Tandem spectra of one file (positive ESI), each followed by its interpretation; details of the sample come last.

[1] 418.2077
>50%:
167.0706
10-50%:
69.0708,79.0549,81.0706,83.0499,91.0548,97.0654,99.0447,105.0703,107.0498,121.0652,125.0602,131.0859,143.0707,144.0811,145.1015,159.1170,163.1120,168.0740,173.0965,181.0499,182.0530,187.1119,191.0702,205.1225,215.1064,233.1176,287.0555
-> Small ions: 163.1120 C11H15O+, 159.1170 C12H15+, 145.1015 C11H13+, 144.0811 C10H10N+, 143.0707 C7H11O3+, 131.0859 C10H11+, 125.0602 C7H9O2+, 121.0652 C8H9O+, 107.0498 C7H7O+, 105.0703 C8H9+, 99.0447 C5H7O2+, 97.0654 C6H9O+, 91.0548 C7H7+, 83.0499 C5H7O+, 81.0706 C6H9+, 79.0549 C6H7+. Collision energy 27.5.

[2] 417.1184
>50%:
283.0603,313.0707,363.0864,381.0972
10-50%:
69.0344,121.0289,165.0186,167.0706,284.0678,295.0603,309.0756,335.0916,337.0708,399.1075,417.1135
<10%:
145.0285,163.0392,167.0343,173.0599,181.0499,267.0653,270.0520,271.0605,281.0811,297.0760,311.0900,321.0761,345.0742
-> Tentatively CC1OC(c2c(O)cc(O)c3c(=O)cc(-c4ccc(O)cc4)oc23)C(O)C(O)C1O or a related isomer (C21H20O9, [M+H]+). Class: Flavonoids. Confidence 0.51. Collision energy 27.5.
Chance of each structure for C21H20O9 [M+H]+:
CC1OC(c2c(O)cc(O)c3c(=O)cc(-c4ccc(O)cc4)oc23)C(O)C(O)C1O 28%
none of these 72%
Peak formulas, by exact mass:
m/z 399.1075 C21H19O8+ (H2O lost)
m/z 381.0972 C21H17O7+ (2 H2O lost)
m/z 363.0864 C21H15O6+ (3 H2O lost)
m/z 337.0708 C19H13O6+ (C2H8O3 lost)
m/z 335.0916 C20H15O5+ (CH6O4 lost)
m/z 321.0761 C19H13O5+ (C2H8O4 lost)
m/z 313.0707 C17H13O6+ (C4H8O3 lost)
m/z 309.0756 C18H13O5+ (C3H8O4 lost)
m/z 297.0760 C17H13O5+ (C4H8O4 lost)
m/z 295.0603 C17H11O5+ (C4H10O4 lost)
m/z 284.0678 C16H12O5+•
m/z 283.0603 C16H11O5+ (C5H10O4 lost)
m/z 281.0811 C17H13O4+ (C4H8O5 lost)
m/z 271.0605 C15H11O5+ (C6H10O4 lost)
m/z 267.0653 C16H11O4+ (C5H10O5 lost)
m/z 181.0499 C9H9O4+
m/z 167.0706 C9H11O3+
m/z 167.0343 C8H7O4+
m/z 165.0186 C8H5O4+
m/z 163.0392 C9H7O3+
m/z 121.0289 C7H5O2+
m/z 69.0344 C4H5O+

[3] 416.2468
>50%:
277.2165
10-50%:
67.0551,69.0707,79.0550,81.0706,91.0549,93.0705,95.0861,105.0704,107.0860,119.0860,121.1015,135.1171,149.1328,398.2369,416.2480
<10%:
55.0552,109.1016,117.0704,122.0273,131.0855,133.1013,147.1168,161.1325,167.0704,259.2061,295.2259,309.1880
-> Likely formula C21H37NO5S ([M+H]+, ion C21H38NO5S+). Confidence 0.89. Collision energy 27.5.
Peak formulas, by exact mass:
m/z 416.2480 C21H38NO5S+ precursor
m/z 398.2369 C21H36NO4S+ (H2O lost)
m/z 309.1880 C18H29O2S+ (C3H9NO3 lost)
m/z 277.2165 C18H29O2+ (C3H9NO3S lost)
m/z 259.2061 C18H27O+ (C3H11NO4S lost)
m/z 167.0704 C9H11O3+
m/z 161.1325 C12H17+
m/z 149.1328 C11H17+
m/z 147.1168 C11H15+
m/z 135.1171 C10H15+
m/z 133.1013 C10H13+
m/z 131.0855 C10H11+
m/z 122.0273 C3H8NO2S+
m/z 121.1015 C9H13+
m/z 119.0860 C9H11+
m/z 117.0704 C9H9+
m/z 109.1016 C8H13+
m/z 107.0860 C8H11+
m/z 105.0704 C8H9+
m/z 95.0861 C7H11+
m/z 93.0705 C7H9+
m/z 91.0549 C7H7+
m/z 81.0706 C6H9+
m/z 79.0550 C6H7+
m/z 69.0707 C5H9+
m/z 67.0551 C5H7+
m/z 55.0552 C4H7+

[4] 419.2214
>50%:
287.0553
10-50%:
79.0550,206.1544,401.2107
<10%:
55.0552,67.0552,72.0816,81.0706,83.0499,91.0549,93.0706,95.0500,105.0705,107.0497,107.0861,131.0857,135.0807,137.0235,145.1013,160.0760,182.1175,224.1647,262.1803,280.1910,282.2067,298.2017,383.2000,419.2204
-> Losses from the precursor: H2O to 401.2107. Small ions: 105.0705 C8H9+. Collision energy 27.5.

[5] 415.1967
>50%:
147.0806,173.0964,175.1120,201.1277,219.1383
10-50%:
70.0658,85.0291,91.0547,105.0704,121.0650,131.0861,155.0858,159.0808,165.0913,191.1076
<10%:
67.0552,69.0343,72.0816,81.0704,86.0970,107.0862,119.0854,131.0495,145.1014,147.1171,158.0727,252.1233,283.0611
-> Small ions: 155.0858 C12H11+, 147.1171 C11H15+, 145.1014 C11H13+, 131.0861 C10H11+, 121.0650 C8H9O+, 119.0854 C9H11+, 107.0862 C8H11+, 105.0704 C8H9+, 91.0547 C7H7+, 86.0970 C5H12N+, 85.0291 C4H5O2+, 81.0704 C6H9+, 70.0658 C4H8N+. Collision energy 27.5.

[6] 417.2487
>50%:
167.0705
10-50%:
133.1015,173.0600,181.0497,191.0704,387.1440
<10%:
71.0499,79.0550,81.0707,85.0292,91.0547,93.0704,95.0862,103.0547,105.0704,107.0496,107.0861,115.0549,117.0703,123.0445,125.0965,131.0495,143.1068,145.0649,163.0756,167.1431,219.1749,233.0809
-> Tentative composition C21H37O8+. Confidence 0.56. Collision energy 27.5.
Peak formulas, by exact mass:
m/z 219.1749 C15H23O+ (C6H14O7 lost)
m/z 191.0704 C11H11O3+
m/z 181.0497 C9H9O4+
m/z 173.0600 C11H9O2+
m/z 167.1431 C11H19O+
m/z 167.0705 C9H11O3+
m/z 163.0756 C10H11O2+
m/z 145.0649 C10H9O+
m/z 143.1068 C8H15O2+
m/z 133.1015 C10H13+
m/z 131.0495 C9H7O+
m/z 123.0445 C7H7O2+
m/z 117.0703 C9H9+
m/z 107.0496 C7H7O+
m/z 105.0704 C8H9+
m/z 103.0547 C8H7+
m/z 91.0547 C7H7+
m/z 85.0292 C4H5O2+
m/z 81.0707 C6H9+
m/z 79.0550 C6H7+
m/z 71.0499 C4H7O+

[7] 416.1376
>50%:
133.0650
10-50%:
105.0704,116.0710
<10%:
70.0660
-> Tentative formulas, best first: C18H26NO8S+, score 0.58; C21H23ClN3O4+, score 0.15; C20H23N3O5P+, score 0.08. Assuming C18H26NO8S+: assigned ions: 133.0650 C9H9O+, 105.0704 C8H9+. Collision energy 27.5.

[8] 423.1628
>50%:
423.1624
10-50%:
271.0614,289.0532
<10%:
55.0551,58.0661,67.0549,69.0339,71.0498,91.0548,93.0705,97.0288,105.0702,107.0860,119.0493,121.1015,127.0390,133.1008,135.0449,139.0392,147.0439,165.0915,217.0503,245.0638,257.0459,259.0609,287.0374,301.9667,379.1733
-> Tentative composition C19H28NaO9+. Confidence 0.79. Collision energy 27.5.
Peak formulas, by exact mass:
m/z 423.1624 C19H28NaO9+ precursor
m/z 379.1733 C18H28NaO7+ (CO2 lost)
m/z 289.0532 C9H14NaO9+ (C10H14 lost)
m/z 287.0374 C9H12NaO9+ (C10H16 lost)
m/z 245.0638 C8H14NaO7+ (C11H14O2 lost)
m/z 165.0915 C10H13O2+
m/z 147.0439 C9H7O2+
m/z 139.0392 C7H7O3+
m/z 135.0449 C8H7O2+
m/z 133.1008 C10H13+
m/z 127.0390 C6H7O3+
m/z 121.1015 C9H13+
m/z 119.0493 C8H7O+
m/z 107.0860 C8H11+
m/z 105.0702 C8H9+
m/z 97.0288 C5H5O2+
m/z 93.0705 C7H9+
m/z 91.0548 C7H7+
m/z 71.0498 C4H7O+
m/z 69.0339 C4H5O+
m/z 67.0549 C5H7+
m/z 55.0551 C4H7+

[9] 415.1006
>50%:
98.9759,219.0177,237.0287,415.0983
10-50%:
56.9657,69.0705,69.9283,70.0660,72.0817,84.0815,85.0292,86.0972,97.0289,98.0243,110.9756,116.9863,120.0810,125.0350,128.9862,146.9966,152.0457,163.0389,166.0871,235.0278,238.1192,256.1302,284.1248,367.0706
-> Small ions: 166.0871 C9H12NO2+, 152.0457 C6H6N3O2+, 125.0350 C5H5N2O2+, 120.0810 C8H10N+, 98.0243 C4H4NO2+, 97.0289 C5H5O2+, 86.0972 C5H12N+, 85.0292 C4H5O2+, 84.0815 C5H10N+, 69.0705 C5H9+. Collision energy 27.5.

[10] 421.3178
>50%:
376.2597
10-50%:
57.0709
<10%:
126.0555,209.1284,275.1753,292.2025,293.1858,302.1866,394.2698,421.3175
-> Tentative composition C23H41N4O3+. Confidence 0.67. Collision energy 27.5.
Peak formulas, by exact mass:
m/z 421.3175 C23H41N4O3+ precursor
m/z 376.2597 C21H34N3O3+ (C2H7N lost)
m/z 293.1858 C16H25N2O3+ (C7H16N2 lost)
m/z 209.1284 C11H17N2O2+
m/z 57.0709 C4H9+

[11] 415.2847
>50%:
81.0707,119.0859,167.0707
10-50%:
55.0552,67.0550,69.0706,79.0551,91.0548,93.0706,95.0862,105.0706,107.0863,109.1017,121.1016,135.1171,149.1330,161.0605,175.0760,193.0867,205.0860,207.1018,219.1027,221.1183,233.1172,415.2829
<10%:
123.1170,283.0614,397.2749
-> Likely formula C26H38O4 ([M+H]+, ion C26H39O4+). Confidence 0.82. Collision energy 27.5.
Chance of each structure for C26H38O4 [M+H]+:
COc1cc(C=CCO)cc(OC)c1OCC=C(C)CCC=C(C)CCC=C(C)C 43%
none of these 57%
Peak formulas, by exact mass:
m/z 415.2829 C26H39O4+ precursor
m/z 397.2749 C26H37O3+ (H2O lost)
m/z 233.1172 C14H17O3+ (C12H22O lost)
m/z 221.1183 C13H17O3+ (C13H22O lost)
m/z 219.1027 C13H15O3+ (C13H24O lost)
m/z 207.1018 C12H15O3+
m/z 205.0860 C12H13O3+
m/z 193.0867 C11H13O3+
m/z 175.0760 C11H11O2+
m/z 167.0707 C9H11O3+
m/z 161.0605 C10H9O2+
m/z 149.1330 C11H17+
m/z 135.1171 C10H15+
m/z 123.1170 C9H15+
m/z 121.1016 C9H13+
m/z 119.0859 C9H11+
m/z 109.1017 C8H13+
m/z 107.0863 C8H11+
m/z 105.0706 C8H9+
m/z 95.0862 C7H11+
m/z 93.0706 C7H9+
m/z 91.0548 C7H7+
m/z 81.0707 C6H9+
m/z 79.0551 C6H7+
m/z 69.0706 C5H9+
m/z 67.0550 C5H7+
m/z 55.0552 C4H7+

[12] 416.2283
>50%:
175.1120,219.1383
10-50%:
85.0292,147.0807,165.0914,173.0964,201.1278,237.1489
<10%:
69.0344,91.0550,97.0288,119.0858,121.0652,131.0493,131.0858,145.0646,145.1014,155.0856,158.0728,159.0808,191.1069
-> Likely formula C20H30O8 ([M+NH4]+, ion C20H34NO8+). Confidence 0.83. Collision energy 27.5.
Chance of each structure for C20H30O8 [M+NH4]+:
Ptaquiloside, CC1=CC2(OC3OC(CO)C(O)C(O)C3O)CC(C)C(=O)C2C(C)(O)C12CC2 19%
CC12CCC(OC3OC(CO)C(O)C(O)C3O)CC1CCC2C1=CC(=O)OC1 5%
Cc1c(C)c2c(c(C)c1O)CCC(C)(COC1OC(CO)C(O)C(O)C1O)O2 4%
none of these 72%
Peak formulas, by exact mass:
m/z 237.1489 C14H21O3+ (C6H13NO5 lost)
m/z 219.1383 C14H19O2+ (C6H15NO6 lost)
m/z 201.1278 C14H17O+
m/z 191.1069 C12H15O2+
m/z 175.1120 C12H15O+
m/z 173.0964 C12H13O+
m/z 165.0914 C10H13O2+
m/z 159.0808 C11H11O+
m/z 155.0856 C12H11+
m/z 147.0807 C10H11O+
m/z 131.0858 C10H11+
m/z 131.0493 C9H7O+
m/z 121.0652 C8H9O+
m/z 97.0288 C5H5O2+
m/z 85.0292 C4H5O2+

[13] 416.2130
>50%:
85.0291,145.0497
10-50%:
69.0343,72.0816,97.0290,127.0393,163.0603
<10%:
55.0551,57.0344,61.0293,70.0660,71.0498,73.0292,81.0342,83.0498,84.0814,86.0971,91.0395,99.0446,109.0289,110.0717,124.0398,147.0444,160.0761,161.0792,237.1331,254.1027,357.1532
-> Tentatively CCCCOC1OC(CO)C(OC2OC(CO)C(O)C(O)C2O)C(O)C1O or a related isomer (C16H30O11, [M+NH4]+). Confidence 0.52. Collision energy 27.5.
Chance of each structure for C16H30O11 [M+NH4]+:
CCCCOC1OC(CO)C(OC2OC(CO)C(O)C(O)C2O)C(O)C1O 34%
none of these 66%
Peak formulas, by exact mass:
m/z 237.1331 C10H21O6+ (C6H13NO5 lost)
m/z 163.0603 C6H11O5+
m/z 160.0761 C10H10NO+
m/z 147.0444 C9H7O2+
m/z 145.0497 C6H9O4+
m/z 127.0393 C6H7O3+
m/z 109.0289 C6H5O2+
m/z 99.0446 C5H7O2+
m/z 97.0290 C5H5O2+
m/z 91.0395 C3H7O3+
m/z 85.0291 C4H5O2+
m/z 81.0342 C5H5O+
m/z 71.0498 C4H7O+
m/z 69.0343 C4H5O+
m/z 61.0293 C2H5O2+

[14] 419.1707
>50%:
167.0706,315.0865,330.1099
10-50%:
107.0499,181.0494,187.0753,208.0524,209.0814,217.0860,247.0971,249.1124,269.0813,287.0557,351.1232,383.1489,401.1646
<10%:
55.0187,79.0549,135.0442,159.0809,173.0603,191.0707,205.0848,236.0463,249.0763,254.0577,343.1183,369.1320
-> Tentatively syringaresinol, COc1cc(C2OCC3C(c4cc(OC)c(O)c(OC)c4)OCC23)cc(OC)c1O (C22H26O8, [M+H]+). Confidence 0.63. Collision energy 27.5.
Chance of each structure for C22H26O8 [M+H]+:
syringaresinol, COc1cc(C2OCC3C(c4cc(OC)c(O)c(OC)c4)OCC23)cc(OC)c1O 63%
none of these 37%
Peak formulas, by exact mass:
m/z 383.1489 C22H23O6+ (2 H2O lost)
m/z 351.1232 C21H19O5+ (CH8O3 lost)
m/z 343.1183 C19H19O6+ (C3H8O2 lost)
m/z 330.1099 C18H18O6+•
m/z 315.0865 C17H15O6+ (C5H12O2 lost)
m/z 287.0557 C15H11O6+ (C7H16O2 lost)
m/z 269.0813 C16H13O4+ (C6H14O4 lost)
m/z 249.1124 C14H17O4+ (C8H10O4 lost)
m/z 249.0763 C13H13O5+ (C9H14O3 lost)
m/z 247.0971 C14H15O4+ (C8H12O4 lost)
m/z 217.0860 C13H13O3+
m/z 209.0814 C11H13O4+
m/z 208.0524 C14H8O2+•
m/z 191.0707 C11H11O3+
m/z 187.0753 C12H11O2+
m/z 181.0494 C9H9O4+
m/z 173.0603 C11H9O2+
m/z 167.0706 C9H11O3+
m/z 159.0809 C11H11O+
m/z 135.0442 C8H7O2+
m/z 107.0499 C7H7O+
m/z 79.0549 C6H7+
m/z 55.0187 C3H3O+

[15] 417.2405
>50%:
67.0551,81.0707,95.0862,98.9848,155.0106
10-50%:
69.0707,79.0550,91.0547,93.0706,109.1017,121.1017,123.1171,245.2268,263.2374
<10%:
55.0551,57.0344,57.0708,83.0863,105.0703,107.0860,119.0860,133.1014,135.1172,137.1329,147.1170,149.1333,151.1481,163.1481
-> Tentative composition C21H38O6P+. Confidence 0.64. Collision energy 27.5.
Chance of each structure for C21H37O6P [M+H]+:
CPA(18:2(9Z,12Z)/0:0), CCCCCC=CCC=CCCCCCCCC(=O)OCC1COP(=O)(O)O1 43%
none of these 57%
Peak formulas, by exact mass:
m/z 263.2374 C18H31O+ (C3H7O5P lost)
m/z 245.2268 C18H29+ (C3H9O6P lost)
m/z 163.1481 C12H19+
m/z 155.0106 C3H8O5P+
m/z 151.1481 C11H19+
m/z 149.1333 C11H17+
m/z 147.1170 C11H15+
m/z 137.1329 C10H17+
m/z 135.1172 C10H15+
m/z 133.1014 C10H13+
m/z 123.1171 C9H15+
m/z 121.1017 C9H13+
m/z 119.0860 C9H11+
m/z 109.1017 C8H13+
m/z 107.0860 C8H11+
m/z 105.0703 C8H9+
m/z 98.9848 H4O4P+
m/z 95.0862 C7H11+
m/z 93.0706 C7H9+
m/z 91.0547 C7H7+
m/z 83.0863 C6H11+
m/z 81.0707 C6H9+
m/z 79.0550 C6H7+
m/z 69.0707 C5H9+
m/z 67.0551 C5H7+
m/z 57.0708 C4H9+
m/z 57.0344 C3H5O+
m/z 55.0551 C4H7+

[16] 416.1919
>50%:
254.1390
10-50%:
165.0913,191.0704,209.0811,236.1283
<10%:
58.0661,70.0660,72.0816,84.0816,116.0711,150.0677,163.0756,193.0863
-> Tentative formulas, best first: C19H30NO9+, score 0.82. Assuming C19H30NO9+: main product ions: 254.1390 C13H20NO4+, 236.1283 C13H18NO3+, 209.0811 C11H13O4+, 193.0863 C11H13O3+, 191.0704 C11H11O3+, 165.0913 C10H13O2+, 163.0756 C10H11O2+. Losses from the precursor: C6H10O5 to 254.1390, C6H12O6 to 236.1283. Collision energy 27.5.

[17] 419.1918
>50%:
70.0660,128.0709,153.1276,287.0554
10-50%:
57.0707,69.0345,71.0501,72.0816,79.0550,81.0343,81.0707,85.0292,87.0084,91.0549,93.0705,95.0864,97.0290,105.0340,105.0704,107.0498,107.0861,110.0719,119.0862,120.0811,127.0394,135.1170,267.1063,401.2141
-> Losses from the precursor: C12H20O10 to 95.0864. Small ions: 153.1276 C10H17O+, 135.1170 C10H15+, 128.0709 C6H10NO2+, 127.0394 C6H7O3+, 120.0811 C8H10N+, 119.0862 C9H11+, 110.0719 C5H8N3+, 107.0861 C8H11+, 107.0498 C7H7O+, 105.0704 C8H9+, 97.0290 C5H5O2+, 93.0705 C7H9+, 91.0549 C7H7+, 87.0084 C3H3O3+. Collision energy 27.5.

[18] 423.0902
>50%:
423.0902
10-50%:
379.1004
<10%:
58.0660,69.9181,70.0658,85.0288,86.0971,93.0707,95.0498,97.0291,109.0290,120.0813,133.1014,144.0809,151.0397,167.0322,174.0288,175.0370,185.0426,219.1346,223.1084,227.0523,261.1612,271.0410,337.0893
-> Losses from the precursor: CO2 to 379.1004, C3H2O3 to 337.0893. Small ions: 120.0813 C8H10N+. Collision energy 27.5.

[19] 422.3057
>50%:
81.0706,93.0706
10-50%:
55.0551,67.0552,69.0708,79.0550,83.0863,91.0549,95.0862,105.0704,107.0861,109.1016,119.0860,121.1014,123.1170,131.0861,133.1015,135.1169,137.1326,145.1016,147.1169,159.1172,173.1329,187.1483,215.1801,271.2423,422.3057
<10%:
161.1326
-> Tentative composition C28H40NO2+. Confidence 0.66. Collision energy 27.5.
Peak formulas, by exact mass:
m/z 422.3057 C28H40NO2+ precursor
m/z 271.2423 C20H31+ (C8H9NO2 lost)
m/z 215.1801 C16H23+
m/z 187.1483 C14H19+
m/z 173.1329 C13H17+
m/z 161.1326 C12H17+
m/z 159.1172 C12H15+
m/z 147.1169 C11H15+
m/z 145.1016 C11H13+
m/z 137.1326 C10H17+
m/z 135.1169 C10H15+
m/z 133.1015 C10H13+
m/z 131.0861 C10H11+
m/z 123.1170 C9H15+
m/z 121.1014 C9H13+
m/z 119.0860 C9H11+
m/z 109.1016 C8H13+
m/z 107.0861 C8H11+
m/z 105.0704 C8H9+
m/z 95.0862 C7H11+
m/z 93.0706 C7H9+
m/z 91.0549 C7H7+
m/z 83.0863 C6H11+
m/z 81.0706 C6H9+
m/z 79.0550 C6H7+
m/z 69.0708 C5H9+
m/z 67.0552 C5H7+
m/z 55.0551 C4H7+

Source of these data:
Organism listed for the study: Zanthoxylum armatum
MS platform: Q Exactive
Dataset: Reference metabolome of Zanthoxylum armatum, several tissues, redundant spectra removed
